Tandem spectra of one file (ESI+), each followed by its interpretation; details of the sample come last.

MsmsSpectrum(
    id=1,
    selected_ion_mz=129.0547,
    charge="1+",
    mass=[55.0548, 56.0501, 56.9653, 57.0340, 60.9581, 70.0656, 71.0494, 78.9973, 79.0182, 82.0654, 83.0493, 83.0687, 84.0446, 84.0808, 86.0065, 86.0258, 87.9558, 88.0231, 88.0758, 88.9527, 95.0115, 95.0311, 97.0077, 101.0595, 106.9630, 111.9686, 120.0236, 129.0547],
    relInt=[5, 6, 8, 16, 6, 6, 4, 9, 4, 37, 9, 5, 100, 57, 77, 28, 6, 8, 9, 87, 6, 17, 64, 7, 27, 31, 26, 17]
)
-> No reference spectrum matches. No confident formula. Low-mass fragments fit 84.0446 C4H6NO+, 83.0493 C5H7O+, 57.0340 C3H5O+, 56.0501 C3H6N+. Eluted at 3.6 min.

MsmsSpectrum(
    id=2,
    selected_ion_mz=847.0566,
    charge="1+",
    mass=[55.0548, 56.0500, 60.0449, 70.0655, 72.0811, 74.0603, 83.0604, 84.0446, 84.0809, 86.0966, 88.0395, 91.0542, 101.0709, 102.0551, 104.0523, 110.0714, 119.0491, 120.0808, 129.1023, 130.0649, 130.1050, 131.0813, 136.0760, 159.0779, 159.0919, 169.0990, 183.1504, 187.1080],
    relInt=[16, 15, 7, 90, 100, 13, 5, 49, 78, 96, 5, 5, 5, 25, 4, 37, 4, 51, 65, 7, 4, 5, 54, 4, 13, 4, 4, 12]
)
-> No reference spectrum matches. No confident formula. Low-mass fragments fit 159.0919 C10H11N2+, 136.0760 C8H10NO+, 131.0813 C5H11N2O2+, 130.0649 C9H8N+, 129.1023 C6H13N2O+, 120.0808 C8H10N+, 110.0714 C5H8N3+, 102.0551 C4H8NO2+, 91.0542 C7H7+, 88.0395 C3H6NO2+, 86.0966 C5H12N+, 84.0809 C5H10N+, 84.0446 C4H6NO+, 74.0603 C3H8NO+, 72.0811 C4H10N+, 70.0655 C4H8N+, 60.0449 C2H6NO+, 56.0500 C3H6N+, 55.0548 C4H7+. Eluted at 4.5 min.

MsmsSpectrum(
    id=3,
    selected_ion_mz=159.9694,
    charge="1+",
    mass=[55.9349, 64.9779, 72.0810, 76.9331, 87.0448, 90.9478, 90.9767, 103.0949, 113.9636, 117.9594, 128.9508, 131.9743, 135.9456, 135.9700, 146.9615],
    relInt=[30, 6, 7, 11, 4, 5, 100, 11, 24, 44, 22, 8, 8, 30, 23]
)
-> Reads as inorganic or metal-containing ion. Estimated probability 0.80. Eluted at 7.5 min.

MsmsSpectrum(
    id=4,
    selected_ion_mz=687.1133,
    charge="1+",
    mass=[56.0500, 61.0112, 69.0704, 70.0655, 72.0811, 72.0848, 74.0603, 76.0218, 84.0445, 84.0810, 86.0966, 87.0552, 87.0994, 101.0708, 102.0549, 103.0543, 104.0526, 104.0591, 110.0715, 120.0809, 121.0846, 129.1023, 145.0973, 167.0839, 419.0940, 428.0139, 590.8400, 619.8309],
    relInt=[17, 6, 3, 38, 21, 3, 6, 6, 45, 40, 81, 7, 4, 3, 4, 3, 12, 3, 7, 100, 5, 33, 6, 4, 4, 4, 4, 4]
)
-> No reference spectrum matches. No confident formula. Low-mass fragments fit 145.0973 C6H13N2O2+, 129.1023 C6H13N2O+, 120.0809 C8H10N+, 110.0715 C5H8N3+, 87.0552 C3H7N2O+, 86.0966 C5H12N+, 84.0810 C5H10N+, 84.0445 C4H6NO+, 74.0603 C3H8NO+, 72.0811 C4H10N+, 70.0655 C4H8N+, 56.0500 C3H6N+. Eluted at 4.0 min.

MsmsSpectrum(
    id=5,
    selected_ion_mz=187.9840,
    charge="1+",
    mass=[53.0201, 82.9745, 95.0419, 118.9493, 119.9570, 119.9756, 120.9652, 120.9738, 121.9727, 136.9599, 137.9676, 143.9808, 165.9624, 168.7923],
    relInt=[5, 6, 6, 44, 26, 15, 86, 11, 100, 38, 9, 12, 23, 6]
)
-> Reads as inorganic or metal-containing ion. Estimated probability 0.80. Eluted at 7.6 min.

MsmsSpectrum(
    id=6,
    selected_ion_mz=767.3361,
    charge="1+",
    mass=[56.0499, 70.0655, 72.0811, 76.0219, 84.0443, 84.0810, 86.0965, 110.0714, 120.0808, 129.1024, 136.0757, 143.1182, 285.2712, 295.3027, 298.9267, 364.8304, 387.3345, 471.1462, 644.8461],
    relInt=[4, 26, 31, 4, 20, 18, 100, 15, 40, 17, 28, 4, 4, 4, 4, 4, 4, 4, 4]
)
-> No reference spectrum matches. No confident formula. Low-mass fragments fit 136.0757 C8H10NO+, 129.1024 C6H13N2O+, 120.0808 C8H10N+, 110.0714 C5H8N3+, 86.0965 C5H12N+, 84.0810 C5H10N+, 84.0443 C4H6NO+, 72.0811 C4H10N+, 70.0655 C4H8N+. Eluted at 5.2 min.

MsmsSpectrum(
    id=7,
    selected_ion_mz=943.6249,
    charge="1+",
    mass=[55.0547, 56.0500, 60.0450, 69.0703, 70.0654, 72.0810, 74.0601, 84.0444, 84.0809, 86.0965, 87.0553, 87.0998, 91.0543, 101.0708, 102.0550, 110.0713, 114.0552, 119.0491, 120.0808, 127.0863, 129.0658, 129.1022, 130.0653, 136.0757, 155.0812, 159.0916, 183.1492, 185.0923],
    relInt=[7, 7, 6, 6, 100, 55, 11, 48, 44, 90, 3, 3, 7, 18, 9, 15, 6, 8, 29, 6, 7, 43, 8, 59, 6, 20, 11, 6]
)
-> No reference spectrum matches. No confident formula. Low-mass fragments fit 159.0916 C10H11N2+, 136.0757 C8H10NO+, 130.0653 C9H8N+, 129.1022 C6H13N2O+, 129.0658 C5H9N2O2+, 120.0808 C8H10N+, 114.0552 C5H8NO2+, 110.0713 C5H8N3+, 102.0550 C4H8NO2+, 101.0708 C4H9N2O+, 91.0543 C7H7+, 86.0965 C5H12N+, 84.0809 C5H10N+, 84.0444 C4H6NO+, 74.0601 C3H8NO+, 72.0810 C4H10N+, 70.0654 C4H8N+, 69.0703 C5H9+, 60.0450 C2H6NO+, 56.0500 C3H6N+, 55.0547 C4H7+. Eluted at 4.1 min.

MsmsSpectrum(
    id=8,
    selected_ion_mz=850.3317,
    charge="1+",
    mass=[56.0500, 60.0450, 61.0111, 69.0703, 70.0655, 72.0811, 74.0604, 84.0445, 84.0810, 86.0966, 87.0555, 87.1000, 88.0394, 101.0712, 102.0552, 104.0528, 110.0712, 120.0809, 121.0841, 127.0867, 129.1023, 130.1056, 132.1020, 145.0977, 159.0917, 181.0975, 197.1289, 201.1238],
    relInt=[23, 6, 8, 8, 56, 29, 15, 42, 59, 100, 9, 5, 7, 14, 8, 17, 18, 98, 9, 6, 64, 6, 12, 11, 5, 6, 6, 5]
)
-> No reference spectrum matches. No confident formula. Low-mass fragments fit 145.0977 C6H13N2O2+, 132.1020 C6H14NO2+, 129.1023 C6H13N2O+, 127.0867 C6H11N2O+, 120.0809 C8H10N+, 110.0712 C5H8N3+, 102.0552 C4H8NO2+, 101.0712 C4H9N2O+, 88.0394 C3H6NO2+, 87.0555 C3H7N2O+, 86.0966 C5H12N+, 84.0810 C5H10N+, 84.0445 C4H6NO+, 74.0604 C3H8NO+, 72.0811 C4H10N+, 70.0655 C4H8N+, 69.0703 C5H9+, 60.0450 C2H6NO+, 56.0500 C3H6N+. Eluted at 4.1 min.

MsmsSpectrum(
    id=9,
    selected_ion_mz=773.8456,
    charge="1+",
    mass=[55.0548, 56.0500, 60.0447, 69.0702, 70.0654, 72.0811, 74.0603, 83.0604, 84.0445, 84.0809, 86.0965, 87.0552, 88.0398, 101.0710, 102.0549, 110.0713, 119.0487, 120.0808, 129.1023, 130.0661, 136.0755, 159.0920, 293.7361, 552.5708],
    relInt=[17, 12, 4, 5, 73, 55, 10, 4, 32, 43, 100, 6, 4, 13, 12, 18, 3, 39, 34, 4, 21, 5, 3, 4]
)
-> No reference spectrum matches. No confident formula. Low-mass fragments fit 129.1023 C6H13N2O+, 120.0808 C8H10N+, 110.0713 C5H8N3+, 102.0549 C4H8NO2+, 101.0710 C4H9N2O+, 87.0552 C3H7N2O+, 86.0965 C5H12N+, 84.0809 C5H10N+, 84.0445 C4H6NO+, 74.0603 C3H8NO+, 72.0811 C4H10N+, 70.0654 C4H8N+, 56.0500 C3H6N+, 55.0548 C4H7+. Eluted at 4.7 min.

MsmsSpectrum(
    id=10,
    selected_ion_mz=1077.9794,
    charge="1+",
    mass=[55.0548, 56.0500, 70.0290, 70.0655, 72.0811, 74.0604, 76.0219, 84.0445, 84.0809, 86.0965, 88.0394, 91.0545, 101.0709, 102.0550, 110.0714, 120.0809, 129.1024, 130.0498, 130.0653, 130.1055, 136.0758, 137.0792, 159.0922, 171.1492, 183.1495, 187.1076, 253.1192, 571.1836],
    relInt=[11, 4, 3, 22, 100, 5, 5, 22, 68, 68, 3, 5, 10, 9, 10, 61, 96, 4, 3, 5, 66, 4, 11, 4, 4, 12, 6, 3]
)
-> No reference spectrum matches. No confident formula. Low-mass fragments fit 159.0922 C10H11N2+, 136.0758 C8H10NO+, 129.1024 C6H13N2O+, 120.0809 C8H10N+, 110.0714 C5H8N3+, 102.0550 C4H8NO2+, 101.0709 C4H9N2O+, 86.0965 C5H12N+, 84.0809 C5H10N+, 84.0445 C4H6NO+, 74.0604 C3H8NO+, 72.0811 C4H10N+, 70.0655 C4H8N+, 55.0548 C4H7+. Eluted at 4.4 min.

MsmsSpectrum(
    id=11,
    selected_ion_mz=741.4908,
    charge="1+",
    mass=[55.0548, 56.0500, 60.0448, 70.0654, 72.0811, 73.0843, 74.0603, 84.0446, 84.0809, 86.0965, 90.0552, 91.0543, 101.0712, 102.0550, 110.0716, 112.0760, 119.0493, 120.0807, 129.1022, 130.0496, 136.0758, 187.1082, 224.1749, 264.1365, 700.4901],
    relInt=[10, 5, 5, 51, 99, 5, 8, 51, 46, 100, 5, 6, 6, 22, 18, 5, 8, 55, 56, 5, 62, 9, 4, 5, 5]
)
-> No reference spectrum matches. Ranked ion formulas (unconfirmed): C39H69N2O11+ (score 0.16, explains 96%). Low-mass fragments fit 136.0758 C8H10NO+, 129.1022 C6H13N2O+, 120.0807 C8H10N+, 110.0716 C5H8N3+, 102.0550 C4H8NO2+, 101.0712 C4H9N2O+, 91.0543 C7H7+, 90.0552 C3H8NO2+, 86.0965 C5H12N+, 84.0809 C5H10N+, 84.0446 C4H6NO+, 74.0603 C3H8NO+, 72.0811 C4H10N+, 70.0654 C4H8N+, 56.0500 C3H6N+, 55.0548 C4H7+. Eluted at 4.4 min.

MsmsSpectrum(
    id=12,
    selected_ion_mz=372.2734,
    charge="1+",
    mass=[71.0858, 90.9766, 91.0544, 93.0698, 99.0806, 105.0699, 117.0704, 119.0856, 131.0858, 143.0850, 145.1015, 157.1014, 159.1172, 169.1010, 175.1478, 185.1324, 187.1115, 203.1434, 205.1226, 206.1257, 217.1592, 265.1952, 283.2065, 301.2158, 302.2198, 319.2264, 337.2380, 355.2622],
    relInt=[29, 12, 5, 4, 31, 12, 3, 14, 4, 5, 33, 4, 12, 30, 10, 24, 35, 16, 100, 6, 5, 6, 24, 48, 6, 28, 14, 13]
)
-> Composition C20H38NO5+; not identified further. Likely class: Fatty Acyls. Estimated probability 0.99. Eluted at 4.7 min.
Peak assignments: 71.0858 C5H11+ | 91.0544 C7H7+ | 99.0806 C6H11O+ | 105.0699 C8H9+ | 119.0856 C9H11+ | 131.0858 C10H11+ | 143.0850 C11H11+ | 145.1015 C11H13+ | 157.1014 C12H13+ | 159.1172 C12H15+ | 169.1010 C13H13+ | 175.1478 C13H19+ | 185.1324 C14H17+ | 187.1115 C13H15O+ | 203.1434 C14H19O+ | 283.2065 C20H27O+ (loss of H11NO4) | 301.2158 C20H29O2+ (loss of H9NO3) | 319.2264 C20H31O3+ (loss of 2 H2O + NH3) | 337.2380 C20H33O4+ (loss of H2O + NH3)

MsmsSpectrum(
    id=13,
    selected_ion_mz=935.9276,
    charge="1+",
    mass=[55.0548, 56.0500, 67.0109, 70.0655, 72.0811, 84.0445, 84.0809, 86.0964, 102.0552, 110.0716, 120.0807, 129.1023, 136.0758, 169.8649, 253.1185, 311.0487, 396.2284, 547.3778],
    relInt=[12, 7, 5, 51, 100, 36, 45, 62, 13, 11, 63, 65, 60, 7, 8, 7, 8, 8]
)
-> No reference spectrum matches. No confident formula. Low-mass fragments fit 136.0758 C8H10NO+, 129.1023 C6H13N2O+, 120.0807 C8H10N+, 110.0716 C5H8N3+, 102.0552 C4H8NO2+, 86.0964 C5H12N+, 84.0809 C5H10N+, 84.0445 C4H6NO+, 72.0811 C4H10N+, 70.0655 C4H8N+, 56.0500 C3H6N+, 55.0548 C4H7+. Eluted at 4.3 min.

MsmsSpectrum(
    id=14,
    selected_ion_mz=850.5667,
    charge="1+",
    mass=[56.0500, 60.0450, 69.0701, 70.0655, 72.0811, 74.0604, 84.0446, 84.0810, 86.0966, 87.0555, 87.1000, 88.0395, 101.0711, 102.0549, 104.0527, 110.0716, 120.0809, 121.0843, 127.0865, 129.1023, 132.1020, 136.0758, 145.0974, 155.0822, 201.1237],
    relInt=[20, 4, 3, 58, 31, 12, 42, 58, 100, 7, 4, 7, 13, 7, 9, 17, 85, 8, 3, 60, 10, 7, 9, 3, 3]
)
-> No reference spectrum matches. No confident formula. Low-mass fragments fit 145.0974 C6H13N2O2+, 136.0758 C8H10NO+, 132.1020 C6H14NO2+, 129.1023 C6H13N2O+, 120.0809 C8H10N+, 110.0716 C5H8N3+, 102.0549 C4H8NO2+, 101.0711 C4H9N2O+, 88.0395 C3H6NO2+, 87.0555 C3H7N2O+, 86.0966 C5H12N+, 84.0810 C5H10N+, 84.0446 C4H6NO+, 74.0604 C3H8NO+, 72.0811 C4H10N+, 70.0655 C4H8N+, 56.0500 C3H6N+. Eluted at 4.1 min.

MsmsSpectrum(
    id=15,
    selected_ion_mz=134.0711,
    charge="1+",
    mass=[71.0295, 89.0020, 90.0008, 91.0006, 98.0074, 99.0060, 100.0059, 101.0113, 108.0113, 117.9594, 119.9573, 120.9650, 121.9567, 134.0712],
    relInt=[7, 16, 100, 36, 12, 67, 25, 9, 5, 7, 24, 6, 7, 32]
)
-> Composition C7H8N3+; not identified further. This scan alone may not settle the call. Much of the strong signal is not assigned to this ion. Eluted at 7.3 min.

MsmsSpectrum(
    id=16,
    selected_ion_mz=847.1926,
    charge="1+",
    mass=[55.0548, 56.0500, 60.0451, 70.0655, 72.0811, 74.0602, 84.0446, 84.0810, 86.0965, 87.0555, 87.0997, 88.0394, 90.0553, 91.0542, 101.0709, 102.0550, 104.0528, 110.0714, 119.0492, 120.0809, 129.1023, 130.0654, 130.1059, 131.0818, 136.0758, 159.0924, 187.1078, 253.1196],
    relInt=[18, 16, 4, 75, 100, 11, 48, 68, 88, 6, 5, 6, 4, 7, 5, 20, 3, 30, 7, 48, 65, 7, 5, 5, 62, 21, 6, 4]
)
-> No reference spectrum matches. No confident formula. Low-mass fragments fit 159.0924 C10H11N2+, 136.0758 C8H10NO+, 131.0818 C5H11N2O2+, 130.0654 C9H8N+, 129.1023 C6H13N2O+, 120.0809 C8H10N+, 110.0714 C5H8N3+, 102.0550 C4H8NO2+, 91.0542 C7H7+, 88.0394 C3H6NO2+, 87.0555 C3H7N2O+, 86.0965 C5H12N+, 84.0810 C5H10N+, 84.0446 C4H6NO+, 74.0602 C3H8NO+, 72.0811 C4H10N+, 70.0655 C4H8N+, 56.0500 C3H6N+, 55.0548 C4H7+. Eluted at 4.5 min.

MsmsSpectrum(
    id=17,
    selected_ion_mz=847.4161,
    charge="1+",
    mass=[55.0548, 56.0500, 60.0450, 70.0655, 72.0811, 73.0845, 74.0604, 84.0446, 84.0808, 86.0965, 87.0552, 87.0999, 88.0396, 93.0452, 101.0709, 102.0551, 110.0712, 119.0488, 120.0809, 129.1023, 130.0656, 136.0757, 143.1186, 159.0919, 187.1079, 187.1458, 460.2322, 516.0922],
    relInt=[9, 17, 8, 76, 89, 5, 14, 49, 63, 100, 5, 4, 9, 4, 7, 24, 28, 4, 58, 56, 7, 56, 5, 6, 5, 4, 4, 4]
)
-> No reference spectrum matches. No confident formula. Low-mass fragments fit 159.0919 C10H11N2+, 143.1186 C7H15N2O+, 136.0757 C8H10NO+, 130.0656 C9H8N+, 129.1023 C6H13N2O+, 120.0809 C8H10N+, 110.0712 C5H8N3+, 102.0551 C4H8NO2+, 101.0709 C4H9N2O+, 88.0396 C3H6NO2+, 87.0552 C3H7N2O+, 86.0965 C5H12N+, 84.0808 C5H10N+, 84.0446 C4H6NO+, 74.0604 C3H8NO+, 72.0811 C4H10N+, 70.0655 C4H8N+, 60.0450 C2H6NO+, 56.0500 C3H6N+, 55.0548 C4H7+. Eluted at 4.5 min.

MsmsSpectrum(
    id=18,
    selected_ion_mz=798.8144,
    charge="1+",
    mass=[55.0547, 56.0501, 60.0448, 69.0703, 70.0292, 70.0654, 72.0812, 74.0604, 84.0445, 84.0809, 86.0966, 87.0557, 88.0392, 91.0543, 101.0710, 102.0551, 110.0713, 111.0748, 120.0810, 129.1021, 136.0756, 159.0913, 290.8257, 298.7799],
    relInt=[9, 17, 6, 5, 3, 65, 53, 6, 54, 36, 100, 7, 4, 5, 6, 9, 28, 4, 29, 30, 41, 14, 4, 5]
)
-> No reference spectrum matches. No confident formula. Low-mass fragments fit 159.0913 C10H11N2+, 136.0756 C8H10NO+, 129.1021 C6H13N2O+, 120.0810 C8H10N+, 110.0713 C5H8N3+, 102.0551 C4H8NO2+, 101.0710 C4H9N2O+, 87.0557 C3H7N2O+, 86.0966 C5H12N+, 84.0809 C5H10N+, 84.0445 C4H6NO+, 74.0604 C3H8NO+, 72.0812 C4H10N+, 70.0654 C4H8N+, 60.0448 C2H6NO+, 56.0501 C3H6N+, 55.0547 C4H7+. Eluted at 4.5 min.
